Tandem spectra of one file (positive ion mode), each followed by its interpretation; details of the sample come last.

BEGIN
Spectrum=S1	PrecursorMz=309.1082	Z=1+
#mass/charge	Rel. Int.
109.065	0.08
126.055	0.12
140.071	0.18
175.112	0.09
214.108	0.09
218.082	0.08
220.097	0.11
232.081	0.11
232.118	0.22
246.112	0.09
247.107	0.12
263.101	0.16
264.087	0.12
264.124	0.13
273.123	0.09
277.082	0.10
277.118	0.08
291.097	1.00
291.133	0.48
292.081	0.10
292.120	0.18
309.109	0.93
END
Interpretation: C14H17N2O6+; most likely C14H16N2O6 as [M+H]+. No structure assigned. This scan alone may not settle the call. It comes off at 1.7 min.
Peaks:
  m/z 109.065 C7H9O+
  m/z 126.055 C6H8NO2+
  m/z 140.071 C7H10NO2+
  m/z 175.112 C12H15O+
  m/z 218.082 C12H12NO3+
  m/z 220.097 C12H14NO3+
  m/z 232.081 C9H14NO6+
  m/z 264.087 C13H14NO5+
  m/z 277.082 C13H13N2O5+
  m/z 291.097 C14H15N2O5+
  m/z 292.081 C14H14NO6+
  m/z 309.109 precursor

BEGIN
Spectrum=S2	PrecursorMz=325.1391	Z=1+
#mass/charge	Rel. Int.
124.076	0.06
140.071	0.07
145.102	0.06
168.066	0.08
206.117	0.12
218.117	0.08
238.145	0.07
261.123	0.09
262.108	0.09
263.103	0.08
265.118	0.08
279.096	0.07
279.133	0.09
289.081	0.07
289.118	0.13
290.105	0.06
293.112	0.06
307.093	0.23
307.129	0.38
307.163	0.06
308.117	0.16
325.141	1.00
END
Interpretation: C15H21N2O6+; most likely C15H20N2O6 as [M+H]+. No structure assigned. It comes off at 1.5 min.
Peaks:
  m/z 124.076 C7H10NO+
  m/z 140.071 C7H10NO2+
  m/z 145.102 C11H13+
  m/z 168.066 C8H10NO3+
  m/z 238.145 C13H20NO3+
  m/z 262.108 C14H16NO4+
  m/z 263.103 C13H15N2O4+
  m/z 265.118 C13H17N2O4+
  m/z 307.129 C15H19N2O5+
  m/z 325.141 precursor

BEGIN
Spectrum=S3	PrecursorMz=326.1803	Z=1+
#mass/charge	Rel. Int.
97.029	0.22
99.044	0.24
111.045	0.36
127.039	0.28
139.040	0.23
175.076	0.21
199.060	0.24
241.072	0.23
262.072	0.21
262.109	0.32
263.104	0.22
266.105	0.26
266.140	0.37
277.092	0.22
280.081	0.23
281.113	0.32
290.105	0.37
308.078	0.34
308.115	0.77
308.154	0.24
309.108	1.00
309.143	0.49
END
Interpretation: Best ion formula, uncertain: C13H28NO8+. Another ion of the same compound would help confirm this. It comes off at 1.5 min.

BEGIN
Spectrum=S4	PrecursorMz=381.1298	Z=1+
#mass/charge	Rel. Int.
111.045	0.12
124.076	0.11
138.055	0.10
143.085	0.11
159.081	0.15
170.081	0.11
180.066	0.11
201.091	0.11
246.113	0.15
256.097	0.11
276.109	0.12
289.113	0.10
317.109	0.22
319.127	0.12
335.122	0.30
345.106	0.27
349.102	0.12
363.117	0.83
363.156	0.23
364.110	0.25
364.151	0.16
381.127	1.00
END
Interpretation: Small ions: 170.081 C8H12NO3+, 124.076 C7H10NO+, 111.045 C6H7O2+. It comes off at 1.8 min.

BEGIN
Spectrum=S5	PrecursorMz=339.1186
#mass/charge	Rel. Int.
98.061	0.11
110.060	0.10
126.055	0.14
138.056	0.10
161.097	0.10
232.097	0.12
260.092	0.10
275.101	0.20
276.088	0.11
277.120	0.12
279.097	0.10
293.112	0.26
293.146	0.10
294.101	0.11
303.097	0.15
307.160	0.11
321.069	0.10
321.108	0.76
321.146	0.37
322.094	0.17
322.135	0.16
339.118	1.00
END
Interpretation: C15H19N2O7+; most likely C15H18N2O7 as [M+H]+. No structure assigned. It comes off at 1.5 min.
Peaks:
  m/z 98.061 C5H8NO+
  m/z 110.060 C6H8NO+
  m/z 126.055 C6H8NO2+
  m/z 138.056 C7H8NO2+
  m/z 161.097 C11H13O+
  m/z 232.097 C13H14NO3+
  m/z 260.092 C14H14NO4+
  m/z 275.101 C11H17NO7+•
  m/z 276.088 C14H14NO5+
  m/z 277.120 C14H17N2O4+
  m/z 321.108 C15H17N2O6+
  m/z 322.094 C15H16NO7+
  m/z 339.118 precursor

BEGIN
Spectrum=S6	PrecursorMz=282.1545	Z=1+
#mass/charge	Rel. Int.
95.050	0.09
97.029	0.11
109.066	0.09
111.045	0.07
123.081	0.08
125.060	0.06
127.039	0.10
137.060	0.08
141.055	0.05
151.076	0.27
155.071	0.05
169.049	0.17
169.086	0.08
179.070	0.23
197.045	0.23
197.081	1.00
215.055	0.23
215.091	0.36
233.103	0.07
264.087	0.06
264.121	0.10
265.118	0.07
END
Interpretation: Best ion formula, uncertain: C11H24NO7+. It comes off at 1.5 min.
Peaks:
  m/z 95.050 C6H7O+
  m/z 97.029 C5H5O2+
  m/z 109.066 C7H9O+
  m/z 111.045 C6H7O2+
  m/z 123.081 C8H11O+
  m/z 125.060 C7H9O2+
  m/z 127.039 C6H7O3+
  m/z 137.060 C8H9O2+
  m/z 141.055 C7H9O3+
  m/z 151.076 C9H11O2+
  m/z 155.071 C8H11O3+
  m/z 169.049 C8H9O4+
  m/z 169.086 C9H13O3+
  m/z 179.070 C10H11O3+
  m/z 197.081 C10H13O4+
  m/z 215.091 C10H15O5+
  m/z 233.103 C10H17O6+

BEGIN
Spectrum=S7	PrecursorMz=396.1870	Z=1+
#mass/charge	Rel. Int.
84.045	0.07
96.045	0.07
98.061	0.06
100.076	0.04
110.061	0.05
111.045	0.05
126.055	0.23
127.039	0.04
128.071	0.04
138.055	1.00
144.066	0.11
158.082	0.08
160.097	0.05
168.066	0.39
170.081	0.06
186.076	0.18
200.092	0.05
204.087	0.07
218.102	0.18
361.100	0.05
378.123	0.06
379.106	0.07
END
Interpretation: [M+H]+ of C16H29NO10; a weak lead is COC1OC(C)C(OC2OC(CO)C(O)C(OC)C2NC(C)=O)C(O)C1O or something close to it. It comes off at 1.5 min.
Peaks:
  m/z 84.045 C4H6NO+
  m/z 96.045 C5H6NO+
  m/z 98.061 C5H8NO+
  m/z 110.061 C6H8NO+
  m/z 111.045 C6H7O2+
  m/z 126.055 C6H8NO2+
  m/z 128.071 C6H10NO2+
  m/z 138.055 C7H8NO2+
  m/z 144.066 C6H10NO3+
  m/z 158.082 C7H12NO3+
  m/z 160.097 C7H14NO3+
  m/z 168.066 C8H10NO3+
  m/z 170.081 C8H12NO3+
  m/z 186.076 C8H12NO4+
  m/z 200.092 C9H14NO4+
  m/z 204.087 C8H14NO5+
  m/z 218.102 C9H16NO5+

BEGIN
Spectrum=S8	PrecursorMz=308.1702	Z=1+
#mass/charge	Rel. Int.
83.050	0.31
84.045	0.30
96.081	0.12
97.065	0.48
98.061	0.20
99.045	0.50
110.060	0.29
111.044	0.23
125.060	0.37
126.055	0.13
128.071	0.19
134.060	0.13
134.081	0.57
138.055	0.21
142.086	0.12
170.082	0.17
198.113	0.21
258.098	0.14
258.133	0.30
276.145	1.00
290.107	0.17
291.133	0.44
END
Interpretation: C13H26NO7+; most likely C13H25NO7 as [M+H]+. No structure assigned. This scan alone may not settle the call. It comes off at 1.5 min.
Peaks:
  m/z 83.050 C5H7O+
  m/z 84.045 C4H6NO+
  m/z 96.081 C6H10N+
  m/z 97.065 C6H9O+
  m/z 98.061 C5H8NO+
  m/z 99.045 C5H7O2+
  m/z 110.060 C6H8NO+
  m/z 111.044 C6H7O2+
  m/z 125.060 C7H9O2+
  m/z 126.055 C6H8NO2+
  m/z 128.071 C6H10NO2+
  m/z 134.060 C8H8NO+
  m/z 134.081 C5H12NO3+
  m/z 138.055 C7H8NO2+
  m/z 142.086 C7H12NO2+
  m/z 198.113 C10H16NO3+
  m/z 258.133 C12H20NO5+
  m/z 276.145 C12H22NO6+

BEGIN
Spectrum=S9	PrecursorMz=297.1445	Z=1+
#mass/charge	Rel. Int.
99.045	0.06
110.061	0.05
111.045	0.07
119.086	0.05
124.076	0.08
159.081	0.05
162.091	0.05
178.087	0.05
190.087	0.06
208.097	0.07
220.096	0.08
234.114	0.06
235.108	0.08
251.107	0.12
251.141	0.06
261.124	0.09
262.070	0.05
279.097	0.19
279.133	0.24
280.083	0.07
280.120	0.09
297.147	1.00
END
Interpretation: Best ion formula, uncertain: C14H21N2O5+. It comes off at 1.8 min.
Peaks:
  m/z 99.045 C5H7O2+
  m/z 110.061 C6H8NO+
  m/z 111.045 C6H7O2+
  m/z 119.086 C9H11+
  m/z 124.076 C7H10NO+
  m/z 159.081 C11H11O+
  m/z 162.091 C10H12NO+
  m/z 178.087 C10H12NO2+
  m/z 190.087 C11H12NO2+
  m/z 208.097 C11H14NO3+
  m/z 220.096 C12H14NO3+
  m/z 235.108 C12H15N2O3+
  m/z 251.141 C13H19N2O3+
  m/z 261.124 C14H17N2O3+
  m/z 280.120 C14H18NO5+
  m/z 297.147 precursor

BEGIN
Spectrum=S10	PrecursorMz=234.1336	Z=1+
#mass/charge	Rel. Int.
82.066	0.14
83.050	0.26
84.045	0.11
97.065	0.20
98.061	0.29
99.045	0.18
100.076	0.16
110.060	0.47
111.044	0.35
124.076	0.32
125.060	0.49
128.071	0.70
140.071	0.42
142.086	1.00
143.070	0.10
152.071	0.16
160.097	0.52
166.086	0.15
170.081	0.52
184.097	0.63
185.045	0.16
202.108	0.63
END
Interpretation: [M+H]+ of C10H19NO5; a weak lead is N-(4-hydroxy-2,5-dimethoxy-6-methyloxan-3-yl)acetamide, COC1OC(C)C(OC)C(O)C1NC(C)=O or something close to it. Class: Organooxygen compounds. It comes off at 1.8 min.
Peaks:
  m/z 82.066 C5H8N+
  m/z 83.050 C5H7O+
  m/z 84.045 C4H6NO+
  m/z 97.065 C6H9O+
  m/z 98.061 C5H8NO+
  m/z 99.045 C5H7O2+
  m/z 100.076 C5H10NO+
  m/z 110.060 C6H8NO+
  m/z 111.044 C6H7O2+
  m/z 124.076 C7H10NO+
  m/z 125.060 C7H9O2+
  m/z 128.071 C6H10NO2+
  m/z 140.071 C7H10NO2+
  m/z 142.086 C7H12NO2+
  m/z 143.070 C7H11O3+
  m/z 152.071 C8H10NO2+
  m/z 160.097 C7H14NO3+
  m/z 166.086 C9H12NO2+
  m/z 170.081 C8H12NO3+
  m/z 184.097 C9H14NO3+
  m/z 202.108 C9H16NO4+

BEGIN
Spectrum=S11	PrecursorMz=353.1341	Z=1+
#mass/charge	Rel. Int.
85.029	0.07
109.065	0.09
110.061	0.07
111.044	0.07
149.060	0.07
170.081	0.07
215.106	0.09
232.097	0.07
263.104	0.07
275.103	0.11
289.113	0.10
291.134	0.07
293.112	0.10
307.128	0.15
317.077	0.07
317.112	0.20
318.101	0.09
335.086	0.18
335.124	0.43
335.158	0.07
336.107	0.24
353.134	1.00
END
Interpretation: Best ion formula, uncertain: C16H21N2O7+. This scan alone may not settle the call. It comes off at 1.4 min.
Peaks:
  m/z 85.029 C4H5O2+
  m/z 109.065 C7H9O+
  m/z 110.061 C6H8NO+
  m/z 111.044 C6H7O2+
  m/z 149.060 C9H9O2+
  m/z 170.081 C8H12NO3+
  m/z 232.097 C13H14NO3+
  m/z 263.104 C13H15N2O4+
  m/z 275.103 C14H15N2O4+
  m/z 291.134 C15H19N2O4+
  m/z 335.124 C16H19N2O6+
  m/z 336.107 C16H18NO7+
  m/z 353.134 precursor

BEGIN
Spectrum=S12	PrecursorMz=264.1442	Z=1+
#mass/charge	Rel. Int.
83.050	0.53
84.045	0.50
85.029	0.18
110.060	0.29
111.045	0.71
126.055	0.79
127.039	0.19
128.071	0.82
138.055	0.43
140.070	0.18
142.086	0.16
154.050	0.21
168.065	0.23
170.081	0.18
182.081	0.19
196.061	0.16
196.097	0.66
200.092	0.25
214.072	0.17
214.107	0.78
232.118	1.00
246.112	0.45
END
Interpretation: C11H22NO6+; most likely C11H21NO6 as [M+H]+. No structure assigned. Class: Organooxygen compounds. It comes off at 1.6 min.
Peaks:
  m/z 83.050 C5H7O+
  m/z 84.045 C4H6NO+
  m/z 85.029 C4H5O2+
  m/z 110.060 C6H8NO+
  m/z 111.045 C6H7O2+
  m/z 126.055 C6H8NO2+
  m/z 127.039 C6H7O3+
  m/z 128.071 C6H10NO2+
  m/z 138.055 C7H8NO2+
  m/z 140.070 C7H10NO2+
  m/z 142.086 C7H12NO2+
  m/z 170.081 C8H12NO3+
  m/z 182.081 C9H12NO3+
  m/z 196.097 C10H14NO3+
  m/z 200.092 C9H14NO4+
  m/z 214.107 C10H16NO4+
  m/z 232.118 C10H18NO5+

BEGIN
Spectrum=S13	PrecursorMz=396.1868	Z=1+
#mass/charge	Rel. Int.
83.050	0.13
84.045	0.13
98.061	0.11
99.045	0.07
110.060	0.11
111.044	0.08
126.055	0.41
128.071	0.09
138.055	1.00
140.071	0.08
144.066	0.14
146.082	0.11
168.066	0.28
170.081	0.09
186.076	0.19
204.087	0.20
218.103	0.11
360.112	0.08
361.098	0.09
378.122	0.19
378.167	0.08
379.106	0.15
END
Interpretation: [M+H]+ of C16H29NO10; a weak lead is COC1OC(C)C(OC2OC(CO)C(O)C(OC)C2NC(C)=O)C(O)C1O or something close to it. Class: Organooxygen compounds. It comes off at 1.9 min.
Peaks:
  m/z 83.050 C5H7O+
  m/z 84.045 C4H6NO+
  m/z 98.061 C5H8NO+
  m/z 99.045 C5H7O2+
  m/z 110.060 C6H8NO+
  m/z 111.044 C6H7O2+
  m/z 126.055 C6H8NO2+
  m/z 128.071 C6H10NO2+
  m/z 138.055 C7H8NO2+
  m/z 140.071 C7H10NO2+
  m/z 144.066 C6H10NO3+
  m/z 146.082 C6H12NO3+
  m/z 168.066 C8H10NO3+
  m/z 170.081 C8H12NO3+
  m/z 186.076 C8H12NO4+
  m/z 204.087 C8H14NO5+
  m/z 218.103 C9H16NO5+

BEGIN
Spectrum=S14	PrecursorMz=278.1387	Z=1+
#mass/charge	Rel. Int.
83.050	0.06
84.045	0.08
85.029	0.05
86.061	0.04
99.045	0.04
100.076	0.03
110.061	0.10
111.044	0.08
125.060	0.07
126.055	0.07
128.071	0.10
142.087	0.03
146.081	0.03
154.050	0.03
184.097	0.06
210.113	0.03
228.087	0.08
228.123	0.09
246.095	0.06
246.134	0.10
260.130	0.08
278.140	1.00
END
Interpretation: Ion formula C15H20NO4+; adduct and structure open. It comes off at 1.8 min.
Peaks:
  m/z 83.050 C5H7O+
  m/z 84.045 C4H6NO+
  m/z 85.029 C4H5O2+
  m/z 86.061 C4H8NO+
  m/z 99.045 C5H7O2+
  m/z 100.076 C5H10NO+
  m/z 110.061 C6H8NO+
  m/z 111.044 C6H7O2+
  m/z 125.060 C7H9O2+
  m/z 126.055 C6H8NO2+
  m/z 128.071 C6H10NO2+
  m/z 142.087 C7H12NO2+
  m/z 146.081 C6H12NO3+
  m/z 154.050 C7H8NO3+
  m/z 184.097 C9H14NO3+
  m/z 210.113 C11H16NO3+
  m/z 228.123 C11H18NO4+
  m/z 278.140 precursor

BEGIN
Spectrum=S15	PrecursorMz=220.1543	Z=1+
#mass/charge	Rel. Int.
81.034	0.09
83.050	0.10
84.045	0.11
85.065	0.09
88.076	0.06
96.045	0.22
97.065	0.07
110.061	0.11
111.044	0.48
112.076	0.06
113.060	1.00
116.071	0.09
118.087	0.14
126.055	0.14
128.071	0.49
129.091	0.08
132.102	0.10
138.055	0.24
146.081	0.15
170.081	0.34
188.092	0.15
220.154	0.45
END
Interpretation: C10H22NO4+; most likely C10H21NO4 as [M+H]+. No structure assigned. It comes off at 1.9 min.
Peaks:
  m/z 81.034 C5H5O+
  m/z 83.050 C5H7O+
  m/z 84.045 C4H6NO+
  m/z 85.065 C5H9O+
  m/z 88.076 C4H10NO+
  m/z 96.045 C5H6NO+
  m/z 97.065 C6H9O+
  m/z 110.061 C6H8NO+
  m/z 111.044 C6H7O2+
  m/z 112.076 C6H10NO+
  m/z 113.060 C6H9O2+
  m/z 116.071 C5H10NO2+
  m/z 118.087 C5H12NO2+
  m/z 129.091 C7H13O2+
  m/z 132.102 C6H14NO2+
  m/z 146.081 C6H12NO3+
  m/z 220.154 precursor

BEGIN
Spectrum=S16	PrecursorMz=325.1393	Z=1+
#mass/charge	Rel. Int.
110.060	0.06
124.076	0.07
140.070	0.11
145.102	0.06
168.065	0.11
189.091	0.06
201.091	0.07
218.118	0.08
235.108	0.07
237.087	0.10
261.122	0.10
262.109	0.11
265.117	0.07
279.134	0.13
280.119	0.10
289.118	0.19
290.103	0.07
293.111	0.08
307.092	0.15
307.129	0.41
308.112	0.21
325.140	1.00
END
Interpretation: C15H21N2O6+; most likely C15H20N2O6 as [M+H]+. No structure assigned. It comes off at 1.9 min.
Peaks:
  m/z 110.060 C6H8NO+
  m/z 124.076 C7H10NO+
  m/z 140.070 C7H10NO2+
  m/z 145.102 C11H13+
  m/z 168.065 C8H10NO3+
  m/z 189.091 C12H13O2+
  m/z 201.091 C13H13O2+
  m/z 218.118 C13H16NO2+
  m/z 235.108 C12H15N2O3+
  m/z 237.087 C11H13N2O4+
  m/z 262.109 C14H16NO4+
  m/z 279.134 C14H19N2O4+
  m/z 280.119 C14H18NO5+
  m/z 290.103 C15H16NO5+
  m/z 307.129 C15H19N2O5+
  m/z 325.140 precursor

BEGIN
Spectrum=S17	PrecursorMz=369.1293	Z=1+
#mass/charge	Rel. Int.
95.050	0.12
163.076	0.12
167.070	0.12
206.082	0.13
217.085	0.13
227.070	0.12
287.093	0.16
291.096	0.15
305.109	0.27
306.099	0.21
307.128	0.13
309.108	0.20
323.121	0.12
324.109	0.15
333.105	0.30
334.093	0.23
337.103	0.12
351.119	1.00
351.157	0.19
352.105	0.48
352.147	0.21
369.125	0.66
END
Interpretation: Losses from the precursor: NH3 to 352.105, H2O to 351.119, H2O + NH3 to 334.093, C2H4O2 to 309.108. Small ions: 95.050 C6H7O+. It comes off at 1.8 min.

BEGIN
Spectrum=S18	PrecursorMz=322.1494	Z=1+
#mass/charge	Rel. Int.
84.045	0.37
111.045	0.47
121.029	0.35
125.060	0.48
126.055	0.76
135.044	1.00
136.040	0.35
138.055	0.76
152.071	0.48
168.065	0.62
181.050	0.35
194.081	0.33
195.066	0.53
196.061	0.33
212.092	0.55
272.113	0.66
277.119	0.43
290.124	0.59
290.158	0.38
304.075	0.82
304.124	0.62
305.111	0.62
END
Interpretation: C13H24NO8+; most likely C13H23NO8 as [M+H]+. No structure assigned. This scan alone may not settle the call. It comes off at 1.7 min.
Peaks:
  m/z 84.045 C4H6NO+
  m/z 111.045 C6H7O2+
  m/z 121.029 C7H5O2+
  m/z 125.060 C7H9O2+
  m/z 126.055 C6H8NO2+
  m/z 135.044 C8H7O2+
  m/z 136.040 C7H6NO2+
  m/z 138.055 C7H8NO2+
  m/z 152.071 C8H10NO2+
  m/z 168.065 C8H10NO3+
  m/z 194.081 C10H12NO3+
  m/z 195.066 C10H11O4+
  m/z 212.092 C10H14NO4+
  m/z 272.113 C12H18NO6+
  m/z 290.124 C12H20NO7+

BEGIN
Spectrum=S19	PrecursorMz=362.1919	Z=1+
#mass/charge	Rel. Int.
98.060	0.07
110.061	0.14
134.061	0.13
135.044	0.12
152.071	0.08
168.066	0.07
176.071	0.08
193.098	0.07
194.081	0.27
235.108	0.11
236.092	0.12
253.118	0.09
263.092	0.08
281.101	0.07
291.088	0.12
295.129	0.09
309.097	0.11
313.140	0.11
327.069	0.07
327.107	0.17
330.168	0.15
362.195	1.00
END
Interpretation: Small ions: 168.066 C8H10NO3+, 152.071 C8H10NO2+, 110.061 C6H8NO+, 98.060 C5H8NO+. It comes off at 1.6 min.

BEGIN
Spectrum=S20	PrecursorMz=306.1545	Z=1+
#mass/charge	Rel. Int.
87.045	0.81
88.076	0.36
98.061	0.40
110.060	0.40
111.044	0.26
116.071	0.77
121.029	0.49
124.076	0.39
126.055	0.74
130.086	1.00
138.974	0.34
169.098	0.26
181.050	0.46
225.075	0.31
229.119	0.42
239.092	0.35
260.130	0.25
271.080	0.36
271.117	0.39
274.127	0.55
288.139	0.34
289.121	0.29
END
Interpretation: Best ion formula, uncertain: C13H24NO7+. May be an in-source fragment. It comes off at 1.9 min.
Peaks:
  m/z 87.045 C4H7O2+
  m/z 88.076 C4H10NO+
  m/z 98.061 C5H8NO+
  m/z 110.060 C6H8NO+
  m/z 111.044 C6H7O2+
  m/z 116.071 C5H10NO2+
  m/z 121.029 C7H5O2+
  m/z 124.076 C7H10NO+
  m/z 126.055 C6H8NO2+
  m/z 130.086 C6H12NO2+
  m/z 239.092 C12H15O5+

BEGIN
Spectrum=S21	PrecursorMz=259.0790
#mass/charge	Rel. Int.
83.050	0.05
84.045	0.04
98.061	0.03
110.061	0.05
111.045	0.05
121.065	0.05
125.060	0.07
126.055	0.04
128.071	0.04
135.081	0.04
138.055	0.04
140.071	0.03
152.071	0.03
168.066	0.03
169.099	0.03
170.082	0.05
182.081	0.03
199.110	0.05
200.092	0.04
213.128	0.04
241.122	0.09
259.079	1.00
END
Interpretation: Ion formula C9H16NaO7+; adduct and structure open. Another ion of the same compound would help confirm this. It comes off at 1.6 min.

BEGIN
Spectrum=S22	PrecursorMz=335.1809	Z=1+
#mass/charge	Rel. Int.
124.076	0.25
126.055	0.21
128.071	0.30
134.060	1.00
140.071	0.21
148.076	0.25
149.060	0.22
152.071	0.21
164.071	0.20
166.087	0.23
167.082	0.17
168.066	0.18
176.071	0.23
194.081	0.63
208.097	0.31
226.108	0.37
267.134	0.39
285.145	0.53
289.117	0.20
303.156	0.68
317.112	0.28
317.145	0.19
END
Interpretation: Losses from the precursor: CH4O to 303.156. Small ions: 167.082 C8H11N2O2+, 152.071 C8H10NO2+, 140.071 C7H10NO2+, 128.071 C6H10NO2+, 126.055 C6H8NO2+, 124.076 C7H10NO+. It comes off at 1.3 min.

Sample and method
Source given for the study: environmental samples
MS platform: Q Exactive
Preparation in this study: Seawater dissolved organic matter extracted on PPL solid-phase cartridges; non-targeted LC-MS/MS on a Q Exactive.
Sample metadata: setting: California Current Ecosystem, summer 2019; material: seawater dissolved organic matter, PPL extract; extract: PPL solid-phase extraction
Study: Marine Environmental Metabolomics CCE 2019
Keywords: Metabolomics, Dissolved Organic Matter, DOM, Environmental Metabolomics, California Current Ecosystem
